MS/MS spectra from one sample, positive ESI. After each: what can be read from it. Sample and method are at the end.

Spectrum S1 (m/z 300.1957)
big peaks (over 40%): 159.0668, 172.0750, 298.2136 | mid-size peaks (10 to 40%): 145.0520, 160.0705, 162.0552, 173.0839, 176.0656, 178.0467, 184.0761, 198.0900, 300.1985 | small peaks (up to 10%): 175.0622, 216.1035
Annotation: Likely formula C19H25NO2 ([M+H]+, ion C19H26NO2+). (p = 0.93). Elutes at 4.4 min.
Fragment ions: 300.1985 C19H26NO2+ precursor; 216.1035 C13H14NO2+; 198.0900 C13H12NO+; 184.0761 C12H10NO+; 172.0750 C11H10NO+; 162.0552 C9H8NO2+
Ranked candidates for C19H25NO2 [M+H]+: 1-hydroxy-3-methyl-2-[(E)-non-2-enyl]quinolin-4-one, CCCCCCC=CCc1c(C)c(=O)c2ccccc2n1O: 0.13; CCCCCCCCC=Cc1cc(=O)c2ccccc2n1O (in silico): 0.10; other: 0.77

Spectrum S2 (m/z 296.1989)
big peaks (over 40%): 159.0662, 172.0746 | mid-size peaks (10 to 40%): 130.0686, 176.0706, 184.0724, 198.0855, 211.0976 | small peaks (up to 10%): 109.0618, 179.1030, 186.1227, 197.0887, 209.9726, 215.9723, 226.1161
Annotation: Best ion formula, uncertain: C20H26NO+. This scan alone may not settle the call. (p = 0.80). Elutes at 4.4 min.
Fragment ions: 172.0746 C11H10NO+

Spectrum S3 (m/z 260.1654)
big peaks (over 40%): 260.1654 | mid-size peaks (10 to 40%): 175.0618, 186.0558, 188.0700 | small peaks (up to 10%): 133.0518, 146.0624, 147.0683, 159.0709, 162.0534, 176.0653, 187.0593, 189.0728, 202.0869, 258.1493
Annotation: Likely formula C16H21NO2 ([M+H]+, ion C16H22NO2+). (p = 0.77). Elutes at 4.3 min.
Fragment ions: 260.1654 C16H22NO2+ precursor; 202.0869 C12H12NO2+; 188.0700 C11H10NO2+; 162.0534 C9H8NO2+
Ranked candidates for C16H21NO2 [M+H]+: 2-heptyl-3-hydroxy-4(1H)-Quinolone, CCCCCCCc1nc2ccccc2c(O)c1O: 0.38; other: 0.62

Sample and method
Organism or sample type: Pseudomonas aeruginosa
MS platform: microTOF LC
Genotype: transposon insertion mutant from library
Extract: ethyl acetate/methanol
Strain: PA14
Project: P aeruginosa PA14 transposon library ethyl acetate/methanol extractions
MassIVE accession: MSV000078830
